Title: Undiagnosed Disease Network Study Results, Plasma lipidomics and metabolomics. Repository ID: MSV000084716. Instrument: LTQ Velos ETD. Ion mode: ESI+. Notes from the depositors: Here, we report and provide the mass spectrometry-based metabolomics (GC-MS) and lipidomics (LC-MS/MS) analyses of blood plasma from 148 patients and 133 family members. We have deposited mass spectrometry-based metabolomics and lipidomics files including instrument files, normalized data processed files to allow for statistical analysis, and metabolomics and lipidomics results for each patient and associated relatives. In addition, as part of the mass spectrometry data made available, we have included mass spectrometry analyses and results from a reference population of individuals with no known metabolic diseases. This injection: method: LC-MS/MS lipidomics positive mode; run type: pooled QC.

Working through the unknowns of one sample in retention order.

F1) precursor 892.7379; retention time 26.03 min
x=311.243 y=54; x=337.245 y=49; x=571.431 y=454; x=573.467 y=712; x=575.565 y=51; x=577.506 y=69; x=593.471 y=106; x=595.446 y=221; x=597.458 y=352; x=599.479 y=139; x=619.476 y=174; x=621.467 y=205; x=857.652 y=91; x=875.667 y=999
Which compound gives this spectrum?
Tentative composition C57H98NO6+. A better scan would help confirm this. Much of the strong signal is not assigned to this ion.

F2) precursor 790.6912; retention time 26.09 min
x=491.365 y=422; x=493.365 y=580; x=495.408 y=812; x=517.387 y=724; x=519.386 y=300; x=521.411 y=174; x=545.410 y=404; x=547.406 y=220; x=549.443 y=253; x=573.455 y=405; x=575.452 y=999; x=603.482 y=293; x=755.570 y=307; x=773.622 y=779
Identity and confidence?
Tentative composition C49H92NO6+. Much of the strong signal is not assigned to this ion.

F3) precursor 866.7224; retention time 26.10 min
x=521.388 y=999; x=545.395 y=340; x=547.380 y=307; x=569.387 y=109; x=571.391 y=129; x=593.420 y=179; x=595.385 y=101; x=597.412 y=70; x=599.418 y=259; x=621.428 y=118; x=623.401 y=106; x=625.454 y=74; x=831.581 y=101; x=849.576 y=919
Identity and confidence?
Tentative composition C55H96NO6+. Much of the strong signal is not assigned to this ion.

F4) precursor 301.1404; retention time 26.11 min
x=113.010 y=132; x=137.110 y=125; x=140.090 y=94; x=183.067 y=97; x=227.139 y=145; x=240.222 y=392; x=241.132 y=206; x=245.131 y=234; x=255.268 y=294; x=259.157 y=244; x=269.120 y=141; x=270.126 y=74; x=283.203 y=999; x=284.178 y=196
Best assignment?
Tentative composition C16H22NaO4+. A better scan would help confirm this. Much of the strong signal is not assigned to this ion.

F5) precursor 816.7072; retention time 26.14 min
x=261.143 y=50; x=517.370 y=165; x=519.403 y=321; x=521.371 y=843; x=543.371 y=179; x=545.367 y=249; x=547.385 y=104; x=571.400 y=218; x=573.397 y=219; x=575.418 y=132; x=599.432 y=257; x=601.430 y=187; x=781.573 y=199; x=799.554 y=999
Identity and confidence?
Tentative composition C51H94NO6+. Much of the strong signal is not assigned to this ion.

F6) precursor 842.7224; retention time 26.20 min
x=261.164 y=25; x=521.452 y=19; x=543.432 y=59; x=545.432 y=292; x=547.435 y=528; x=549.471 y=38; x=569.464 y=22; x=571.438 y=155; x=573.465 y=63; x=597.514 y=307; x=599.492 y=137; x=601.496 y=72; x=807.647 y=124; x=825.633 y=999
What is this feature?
Tentative composition C53H96NO6+. Much of the strong signal is not assigned to this ion.

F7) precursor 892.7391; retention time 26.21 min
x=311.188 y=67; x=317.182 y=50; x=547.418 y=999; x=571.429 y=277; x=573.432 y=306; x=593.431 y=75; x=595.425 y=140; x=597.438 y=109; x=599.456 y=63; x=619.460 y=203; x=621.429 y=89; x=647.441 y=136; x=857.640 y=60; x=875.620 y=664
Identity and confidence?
The ion is C57H98NO6+. A better scan would help confirm this.

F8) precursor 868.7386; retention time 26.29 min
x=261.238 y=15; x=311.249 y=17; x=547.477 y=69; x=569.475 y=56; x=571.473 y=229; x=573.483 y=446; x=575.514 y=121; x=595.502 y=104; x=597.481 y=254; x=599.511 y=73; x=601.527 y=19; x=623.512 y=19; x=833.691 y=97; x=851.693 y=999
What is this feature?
The ion is C55H98NO6+.

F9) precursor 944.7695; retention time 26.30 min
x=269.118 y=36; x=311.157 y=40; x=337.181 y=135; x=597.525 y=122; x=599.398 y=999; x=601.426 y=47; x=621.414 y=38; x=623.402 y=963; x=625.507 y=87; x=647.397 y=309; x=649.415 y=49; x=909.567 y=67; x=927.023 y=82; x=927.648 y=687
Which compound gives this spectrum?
Tentative composition C61H102NO6+. Much of the strong signal is not assigned to this ion.

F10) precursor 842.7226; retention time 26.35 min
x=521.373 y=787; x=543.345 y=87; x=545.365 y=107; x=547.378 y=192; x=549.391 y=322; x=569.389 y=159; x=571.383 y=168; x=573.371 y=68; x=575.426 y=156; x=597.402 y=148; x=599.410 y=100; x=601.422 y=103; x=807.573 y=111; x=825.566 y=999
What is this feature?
Tentative composition C53H96NO6+. Much of the strong signal is not assigned to this ion.

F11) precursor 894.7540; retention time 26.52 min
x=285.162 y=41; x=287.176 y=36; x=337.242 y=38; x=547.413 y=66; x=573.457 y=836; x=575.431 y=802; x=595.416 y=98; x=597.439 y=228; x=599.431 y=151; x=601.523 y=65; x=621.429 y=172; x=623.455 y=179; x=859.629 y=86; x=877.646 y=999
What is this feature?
Tentative composition C57H100NO6+. Much of the strong signal is not assigned to this ion.

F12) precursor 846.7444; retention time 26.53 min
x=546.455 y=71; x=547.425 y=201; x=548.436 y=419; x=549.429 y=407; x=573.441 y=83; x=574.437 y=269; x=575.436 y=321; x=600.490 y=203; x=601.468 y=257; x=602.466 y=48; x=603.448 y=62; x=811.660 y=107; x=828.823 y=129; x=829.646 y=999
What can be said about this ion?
Tentative composition C53H98NO6+. The selected precursor is its M+2 isotope peak.

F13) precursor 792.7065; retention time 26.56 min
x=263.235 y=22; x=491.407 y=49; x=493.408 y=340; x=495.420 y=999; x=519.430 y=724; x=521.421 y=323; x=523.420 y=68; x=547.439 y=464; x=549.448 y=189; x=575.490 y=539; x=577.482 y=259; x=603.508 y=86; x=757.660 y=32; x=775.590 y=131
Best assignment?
The ion is C49H94NO6+.

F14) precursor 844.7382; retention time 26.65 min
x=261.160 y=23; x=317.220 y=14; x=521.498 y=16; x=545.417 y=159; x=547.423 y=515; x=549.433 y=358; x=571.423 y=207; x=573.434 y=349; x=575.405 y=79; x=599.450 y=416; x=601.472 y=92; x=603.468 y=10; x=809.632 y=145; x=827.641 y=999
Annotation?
Tentative composition C53H98NO6+. Much of the strong signal is not assigned to this ion.

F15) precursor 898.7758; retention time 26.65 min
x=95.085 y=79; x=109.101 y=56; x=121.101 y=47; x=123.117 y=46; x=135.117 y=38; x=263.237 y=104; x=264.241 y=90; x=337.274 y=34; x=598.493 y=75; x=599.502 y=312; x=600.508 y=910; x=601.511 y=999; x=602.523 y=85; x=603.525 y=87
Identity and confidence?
The ion is C57H102NO6+. The selected precursor is its M+2 isotope peak.

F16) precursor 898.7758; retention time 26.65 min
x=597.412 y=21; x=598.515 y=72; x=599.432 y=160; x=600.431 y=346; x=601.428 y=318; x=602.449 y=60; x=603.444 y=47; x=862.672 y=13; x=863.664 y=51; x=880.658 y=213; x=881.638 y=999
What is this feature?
Tentative composition C57H102NO6+. The selected precursor is its M+2 isotope peak.

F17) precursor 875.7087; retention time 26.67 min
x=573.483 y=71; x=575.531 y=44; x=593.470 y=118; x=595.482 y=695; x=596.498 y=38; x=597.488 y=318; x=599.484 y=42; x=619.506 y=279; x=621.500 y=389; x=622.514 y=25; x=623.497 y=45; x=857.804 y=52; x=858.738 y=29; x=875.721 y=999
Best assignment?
Tentative composition C55H96NaO6+. A better scan would help confirm this.

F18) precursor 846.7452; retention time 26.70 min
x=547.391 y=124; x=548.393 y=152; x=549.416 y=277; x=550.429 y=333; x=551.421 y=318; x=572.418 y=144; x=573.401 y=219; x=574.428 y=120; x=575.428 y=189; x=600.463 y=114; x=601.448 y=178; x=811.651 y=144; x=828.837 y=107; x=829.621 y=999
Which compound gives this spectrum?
The ion is C53H98NO6+. The selected precursor is its M+2 isotope peak.

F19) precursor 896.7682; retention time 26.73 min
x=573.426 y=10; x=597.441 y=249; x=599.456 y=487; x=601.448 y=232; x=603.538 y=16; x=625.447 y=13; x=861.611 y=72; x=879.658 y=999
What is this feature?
The ion is C57H102NO6+. A better scan would help confirm this. Much of the strong signal is not assigned to this ion.

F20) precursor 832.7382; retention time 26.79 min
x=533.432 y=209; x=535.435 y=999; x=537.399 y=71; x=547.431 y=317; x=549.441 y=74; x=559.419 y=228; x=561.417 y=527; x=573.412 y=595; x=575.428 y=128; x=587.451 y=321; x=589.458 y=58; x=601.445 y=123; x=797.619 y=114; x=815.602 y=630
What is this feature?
Tentative composition C52H98NO6+.

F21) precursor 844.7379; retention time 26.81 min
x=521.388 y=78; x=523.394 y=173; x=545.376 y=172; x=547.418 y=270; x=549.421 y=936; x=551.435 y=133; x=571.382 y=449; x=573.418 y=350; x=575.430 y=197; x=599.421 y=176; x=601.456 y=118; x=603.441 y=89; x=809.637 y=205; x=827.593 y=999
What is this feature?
Tentative composition C53H98NO6+. Much of the strong signal is not assigned to this ion.

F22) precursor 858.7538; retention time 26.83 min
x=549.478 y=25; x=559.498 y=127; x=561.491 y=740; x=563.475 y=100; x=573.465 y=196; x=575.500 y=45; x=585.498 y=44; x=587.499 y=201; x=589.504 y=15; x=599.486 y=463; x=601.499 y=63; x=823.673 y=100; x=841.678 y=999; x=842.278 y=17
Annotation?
The ion is C54H100NO6+.

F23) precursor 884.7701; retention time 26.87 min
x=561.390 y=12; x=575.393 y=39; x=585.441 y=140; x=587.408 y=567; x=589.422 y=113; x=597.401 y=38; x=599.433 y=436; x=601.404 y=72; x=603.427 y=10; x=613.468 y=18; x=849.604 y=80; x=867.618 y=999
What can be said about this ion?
Tentative composition C56H102NO6+. Much of the strong signal is not assigned to this ion.

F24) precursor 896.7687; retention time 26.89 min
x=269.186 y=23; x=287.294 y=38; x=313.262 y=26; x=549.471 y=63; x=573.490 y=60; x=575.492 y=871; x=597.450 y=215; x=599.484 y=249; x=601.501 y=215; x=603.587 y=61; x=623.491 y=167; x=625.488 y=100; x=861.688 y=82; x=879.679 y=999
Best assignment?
The ion is C57H102NO6+.

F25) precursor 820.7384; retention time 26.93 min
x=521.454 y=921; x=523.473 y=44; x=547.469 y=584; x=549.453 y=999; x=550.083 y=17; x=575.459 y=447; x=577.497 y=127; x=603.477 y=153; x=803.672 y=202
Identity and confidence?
The ion is C51H98NO6+. A better scan would help confirm this.

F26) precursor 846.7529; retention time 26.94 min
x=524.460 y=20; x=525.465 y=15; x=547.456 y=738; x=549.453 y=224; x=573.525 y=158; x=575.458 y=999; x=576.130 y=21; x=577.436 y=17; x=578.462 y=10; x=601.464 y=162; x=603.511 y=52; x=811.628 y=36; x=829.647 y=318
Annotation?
Tentative composition C53H100NO6+. A better scan would help confirm this.

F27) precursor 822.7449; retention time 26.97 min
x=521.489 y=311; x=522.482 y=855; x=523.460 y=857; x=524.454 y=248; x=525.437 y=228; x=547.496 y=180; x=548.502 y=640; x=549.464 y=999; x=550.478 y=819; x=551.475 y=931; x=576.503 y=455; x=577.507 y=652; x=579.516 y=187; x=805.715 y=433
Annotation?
Tentative composition C51H98NO6+. The selected precursor is its M+2 isotope peak.

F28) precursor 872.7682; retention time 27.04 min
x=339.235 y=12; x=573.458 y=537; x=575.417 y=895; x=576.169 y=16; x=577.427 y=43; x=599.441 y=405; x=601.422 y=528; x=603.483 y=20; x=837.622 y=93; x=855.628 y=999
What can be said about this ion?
The ion is C55H102NO6+. A better scan would help confirm this. Much of the strong signal is not assigned to this ion.

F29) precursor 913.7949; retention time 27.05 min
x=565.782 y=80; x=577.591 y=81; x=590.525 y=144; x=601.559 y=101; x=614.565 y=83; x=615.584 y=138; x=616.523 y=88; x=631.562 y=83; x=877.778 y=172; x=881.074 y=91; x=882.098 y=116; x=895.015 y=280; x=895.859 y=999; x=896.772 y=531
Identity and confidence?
The ion is C57H105N2O6+. Another ion of the same compound would help confirm this.
